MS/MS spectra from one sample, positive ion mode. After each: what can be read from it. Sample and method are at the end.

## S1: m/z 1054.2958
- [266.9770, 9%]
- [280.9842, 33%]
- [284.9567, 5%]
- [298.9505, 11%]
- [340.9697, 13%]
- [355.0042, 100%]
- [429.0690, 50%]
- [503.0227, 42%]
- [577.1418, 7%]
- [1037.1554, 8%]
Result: Likely siloxane background ion. This scan alone may not settle the call. Estimated probability 0.93. Elutes at 25.1 min.

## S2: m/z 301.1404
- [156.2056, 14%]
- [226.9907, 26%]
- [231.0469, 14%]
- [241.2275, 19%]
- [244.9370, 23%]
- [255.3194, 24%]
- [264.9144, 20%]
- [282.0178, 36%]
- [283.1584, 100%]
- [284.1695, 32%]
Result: Composition C16H22NaO4+; not identified further. Another ion of the same compound would help confirm this. Elutes at 25.2 min.

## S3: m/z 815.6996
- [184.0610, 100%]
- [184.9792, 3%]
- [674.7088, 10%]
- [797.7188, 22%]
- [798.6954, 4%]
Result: Ion formula probably C47H96N2O6P+. Elutes at 25.3 min.

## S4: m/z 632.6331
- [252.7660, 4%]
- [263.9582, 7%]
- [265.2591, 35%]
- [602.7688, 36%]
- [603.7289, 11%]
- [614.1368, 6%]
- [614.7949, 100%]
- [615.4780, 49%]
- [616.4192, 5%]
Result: Likely inorganic or metal-containing ion. Estimated probability 0.80. Elutes at 25.3 min.

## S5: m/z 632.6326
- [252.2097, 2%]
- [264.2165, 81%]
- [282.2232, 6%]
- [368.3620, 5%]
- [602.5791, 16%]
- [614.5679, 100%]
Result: Ion formula probably C42H82NO2+. This scan alone may not settle the call. Some main peaks are unassigned, so the spectrum may be mixed. Elutes at 25.4 min.

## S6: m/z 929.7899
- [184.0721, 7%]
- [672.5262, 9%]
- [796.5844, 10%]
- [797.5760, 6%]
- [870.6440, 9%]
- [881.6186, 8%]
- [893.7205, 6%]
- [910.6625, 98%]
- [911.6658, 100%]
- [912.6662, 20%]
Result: Ion formula probably C57H105N2O7+. Another ion of the same compound would help confirm this. Elutes at 25.4 min.

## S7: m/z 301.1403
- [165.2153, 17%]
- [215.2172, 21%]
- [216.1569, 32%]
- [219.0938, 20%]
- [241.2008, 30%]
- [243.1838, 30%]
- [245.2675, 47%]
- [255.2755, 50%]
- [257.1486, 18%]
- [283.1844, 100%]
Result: Ion formula probably C16H22NaO4+. This scan alone may not settle the call. Elutes at 25.4 min.

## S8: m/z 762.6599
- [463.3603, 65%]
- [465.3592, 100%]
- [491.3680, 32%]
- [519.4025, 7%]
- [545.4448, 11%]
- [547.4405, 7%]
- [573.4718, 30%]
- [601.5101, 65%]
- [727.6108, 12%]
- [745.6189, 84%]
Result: Ion formula probably C47H88NO6+. Elutes at 25.5 min.

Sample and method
Species: Homo sapiens
Mass spectrometer: LTQ Velos ETD
This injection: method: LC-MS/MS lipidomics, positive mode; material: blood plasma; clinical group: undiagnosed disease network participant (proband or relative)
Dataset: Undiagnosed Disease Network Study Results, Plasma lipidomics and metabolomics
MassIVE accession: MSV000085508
